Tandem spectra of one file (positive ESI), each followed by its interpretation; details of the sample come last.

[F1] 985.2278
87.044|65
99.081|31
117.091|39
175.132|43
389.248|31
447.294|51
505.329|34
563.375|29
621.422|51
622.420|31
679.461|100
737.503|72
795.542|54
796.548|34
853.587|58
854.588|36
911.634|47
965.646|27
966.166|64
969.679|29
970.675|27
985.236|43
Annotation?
Low-mass fragments fit 117.091 C6H13O2+, 99.081 C6H11O+, 87.044 C4H7O2+. Observed at 10.0 min.

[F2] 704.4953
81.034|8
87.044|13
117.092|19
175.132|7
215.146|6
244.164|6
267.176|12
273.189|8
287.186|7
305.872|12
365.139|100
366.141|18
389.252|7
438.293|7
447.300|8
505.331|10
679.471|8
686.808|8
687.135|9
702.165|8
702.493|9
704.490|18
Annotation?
Low-mass fragments fit 87.044 C4H7O2+, 81.034 C5H5O+. Observed at 10.4 min.

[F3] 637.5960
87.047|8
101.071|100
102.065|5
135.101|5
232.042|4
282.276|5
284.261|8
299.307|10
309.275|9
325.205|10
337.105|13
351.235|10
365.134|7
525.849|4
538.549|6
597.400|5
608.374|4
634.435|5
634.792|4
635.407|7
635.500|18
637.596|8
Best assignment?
Reads as inorganic or metal-containing ion. This scan alone may not settle the call. Observed at 10.5 min.

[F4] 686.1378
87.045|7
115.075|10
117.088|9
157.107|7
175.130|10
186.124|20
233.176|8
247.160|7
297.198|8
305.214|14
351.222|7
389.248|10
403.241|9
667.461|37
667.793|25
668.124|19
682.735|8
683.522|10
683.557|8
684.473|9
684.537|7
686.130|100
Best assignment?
Low-mass fragments fit 115.075 C6H11O2+, 87.045 C4H7O2+. Observed at 10.1 min.

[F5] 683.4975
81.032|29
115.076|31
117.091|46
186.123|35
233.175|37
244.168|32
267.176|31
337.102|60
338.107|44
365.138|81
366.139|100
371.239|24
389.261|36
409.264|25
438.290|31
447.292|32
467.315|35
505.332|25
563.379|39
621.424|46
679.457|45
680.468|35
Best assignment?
Low-mass fragments fit 117.091 C6H13O2+, 115.076 C6H11O2+. Observed at 10.2 min.

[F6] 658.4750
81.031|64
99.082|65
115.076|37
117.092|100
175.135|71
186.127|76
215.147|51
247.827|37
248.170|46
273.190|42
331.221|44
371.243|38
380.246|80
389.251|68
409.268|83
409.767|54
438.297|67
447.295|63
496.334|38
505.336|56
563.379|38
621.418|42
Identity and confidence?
Low-mass fragments fit 117.092 C6H13O2+, 115.076 C6H11O2+. Observed at 10.0 min.

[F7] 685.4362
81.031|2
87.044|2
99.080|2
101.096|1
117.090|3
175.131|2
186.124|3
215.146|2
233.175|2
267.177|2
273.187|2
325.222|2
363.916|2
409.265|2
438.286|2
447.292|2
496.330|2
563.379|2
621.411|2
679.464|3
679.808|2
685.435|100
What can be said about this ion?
Tentative composition C42H63NaO4P+. This ion alone may not settle the call. Observed at 10.3 min.

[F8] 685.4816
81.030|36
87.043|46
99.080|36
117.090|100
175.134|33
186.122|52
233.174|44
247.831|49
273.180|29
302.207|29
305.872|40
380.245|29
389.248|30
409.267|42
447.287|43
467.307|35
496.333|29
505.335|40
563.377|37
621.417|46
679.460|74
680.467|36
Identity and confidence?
Low-mass fragments fit 87.043 C4H7O2+. Observed at 10.2 min.

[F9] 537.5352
281.294|15 [C18H37N2+]
282.279|100 [C18H36NO+]
283.283|18
284.285|3
299.304|15 [C18H39N2O+]
300.309|5
537.536|48 [precursor]
Best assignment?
Tentatively N-[2-(hexadecanoylamino)ethyl]hexadecanamide, CCCCCCCCCCCCCCCC(=O)NCCNC(=O)CCCCCCCCCCCCCCC or a related isomer (C34H68N2O2, [M+H]+). Observed at 10.5 min.
Candidates for C34H68N2O2 [M+H]+, with the chance of each: 0.68 N-[2-(hexadecanoylamino)ethyl]hexadecanamide, CCCCCCCCCCCCCCCC(=O)NCCNC(=O)CCCCCCCCCCCCCCC; 0.32 none of these

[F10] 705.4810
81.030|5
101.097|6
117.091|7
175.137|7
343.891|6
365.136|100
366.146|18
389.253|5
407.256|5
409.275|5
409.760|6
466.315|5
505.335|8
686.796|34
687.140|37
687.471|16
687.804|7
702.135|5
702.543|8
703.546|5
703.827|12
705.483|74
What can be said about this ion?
Precursor loses H2O to 687.471. Low-mass fragments fit 117.091 C6H13O2+, 101.097 C6H13O+. Observed at 10.4 min.

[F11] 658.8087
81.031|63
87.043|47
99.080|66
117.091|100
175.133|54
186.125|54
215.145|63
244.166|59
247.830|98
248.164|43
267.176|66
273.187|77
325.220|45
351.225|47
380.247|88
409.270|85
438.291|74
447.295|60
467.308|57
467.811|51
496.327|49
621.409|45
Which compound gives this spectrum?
Low-mass fragments fit 99.080 C6H11O+, 87.043 C4H7O2+. Observed at 10.0 min.

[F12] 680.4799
117.091|17
175.132|10
327.078|18 [C18H16O4P+]
337.104|13
365.135|20
383.139|20 [C22H24O4P+]
438.288|13 [C25H43O4P+•]
439.202|36 [C26H32O4P+]
440.206|11
447.291|17
495.264|57 [C30H40O4P+ loss of C12H27N]
496.265|12
505.336|11
551.329|50 [C34H48O4P+ loss of C8H19N]
552.334|14
607.392|37 [C38H56O4P+ loss of C4H11N]
608.398|17
621.420|10
663.454|100 [C42H64O4P+ loss of NH3]
664.457|42
665.461|10
677.414|12
Annotation?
[M+NH4]+ of C42H63O4P, probably Tris(2,4-di-tert-butylphenyl)phosphate, CC(C)(C)c1ccc(OP(=O)(Oc2ccc(C(C)(C)C)cc2C(C)(C)C)Oc2ccc(C(C)(C)C)cc2C(C)(C)C)c(C(C)(C)C)c1. Class: Organic phosphoric acids and derivatives. Observed at 10.3 min.
Candidates for C42H63O4P [M+NH4]+, with the chance of each: 0.76 Tris(2,4-di-tert-butylphenyl)phosphate, CC(C)(C)c1ccc(OP(=O)(Oc2ccc(C(C)(C)C)cc2C(C)(C)C)Oc2ccc(C(C)(C)C)cc2C(C)(C)C)c(C(C)(C)C)c1; 0.24 none of these

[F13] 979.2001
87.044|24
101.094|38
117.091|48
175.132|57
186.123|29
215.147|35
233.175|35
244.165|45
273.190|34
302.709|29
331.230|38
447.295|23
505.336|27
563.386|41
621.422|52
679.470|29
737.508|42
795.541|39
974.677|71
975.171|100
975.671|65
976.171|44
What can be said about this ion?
Low-mass fragments fit 117.091 C6H13O2+, 87.044 C4H7O2+. Observed at 10.0 min.

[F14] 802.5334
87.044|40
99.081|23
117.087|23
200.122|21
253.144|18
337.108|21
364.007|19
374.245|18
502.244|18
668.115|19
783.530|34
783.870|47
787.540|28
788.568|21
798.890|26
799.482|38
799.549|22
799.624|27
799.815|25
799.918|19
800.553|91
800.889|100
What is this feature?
Low-mass fragments fit 87.044 C4H7O2+. Observed at 10.0 min.

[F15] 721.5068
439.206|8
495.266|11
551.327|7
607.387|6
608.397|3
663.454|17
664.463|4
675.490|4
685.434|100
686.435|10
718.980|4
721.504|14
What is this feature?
Tentative composition C44H70N2O4P+. This ion alone may not settle the call. Much of the strong signal is not assigned to this ion. Observed at 10.3 min.

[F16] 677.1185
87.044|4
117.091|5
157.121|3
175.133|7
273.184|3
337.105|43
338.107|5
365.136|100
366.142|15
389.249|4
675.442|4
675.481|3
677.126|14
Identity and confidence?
Tentative formulas, best first: C20H30N4O20P+ (71% of fragment height). Observed at 10.2 min.

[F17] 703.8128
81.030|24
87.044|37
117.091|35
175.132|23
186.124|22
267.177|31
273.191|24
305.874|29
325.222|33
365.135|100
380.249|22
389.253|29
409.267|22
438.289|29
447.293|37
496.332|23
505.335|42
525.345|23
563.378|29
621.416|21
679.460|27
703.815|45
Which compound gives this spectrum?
Low-mass fragments fit 117.091 C6H13O2+, 87.044 C4H7O2+. Observed at 10.5 min.

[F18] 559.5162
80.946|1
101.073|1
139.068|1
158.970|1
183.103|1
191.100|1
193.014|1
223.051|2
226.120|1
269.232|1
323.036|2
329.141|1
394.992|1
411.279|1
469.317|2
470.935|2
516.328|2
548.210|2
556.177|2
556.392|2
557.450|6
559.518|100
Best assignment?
Ion formula C34H68N2NaO2+; adduct and structure open. This ion alone may not settle the call. Observed at 10.4 min.

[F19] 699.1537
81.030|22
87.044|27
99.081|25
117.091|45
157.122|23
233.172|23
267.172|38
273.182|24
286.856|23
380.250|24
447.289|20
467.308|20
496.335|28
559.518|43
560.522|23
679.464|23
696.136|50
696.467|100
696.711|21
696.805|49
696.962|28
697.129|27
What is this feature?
Low-mass fragments fit 157.122 C9H17O2+, 117.091 C6H13O2+, 99.081 C6H11O+, 87.044 C4H7O2+. Observed at 10.5 min.

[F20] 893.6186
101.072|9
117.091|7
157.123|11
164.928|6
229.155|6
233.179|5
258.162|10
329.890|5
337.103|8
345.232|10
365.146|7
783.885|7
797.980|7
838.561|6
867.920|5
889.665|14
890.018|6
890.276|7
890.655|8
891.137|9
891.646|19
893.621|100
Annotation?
Low-mass fragments fit 157.123 C9H17O2+, 117.091 C6H13O2+. Observed at 10.1 min.

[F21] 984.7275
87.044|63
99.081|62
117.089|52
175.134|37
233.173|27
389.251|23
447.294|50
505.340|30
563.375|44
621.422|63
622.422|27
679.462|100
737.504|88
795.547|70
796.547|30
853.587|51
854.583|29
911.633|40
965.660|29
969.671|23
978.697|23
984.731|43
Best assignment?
Low-mass fragments fit 99.081 C6H11O+, 87.044 C4H7O2+. Observed at 10.0 min.

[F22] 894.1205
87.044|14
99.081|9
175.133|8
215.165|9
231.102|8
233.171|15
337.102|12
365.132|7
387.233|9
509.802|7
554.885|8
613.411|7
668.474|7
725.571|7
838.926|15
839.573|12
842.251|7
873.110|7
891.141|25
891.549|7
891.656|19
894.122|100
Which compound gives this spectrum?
Low-mass fragments fit 99.081 C6H11O+, 87.044 C4H7O2+. Observed at 10.1 min.

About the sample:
Source: Homo sapiens
Instrument: maXis
This injection: material: feces
Title: Danone fermentation study
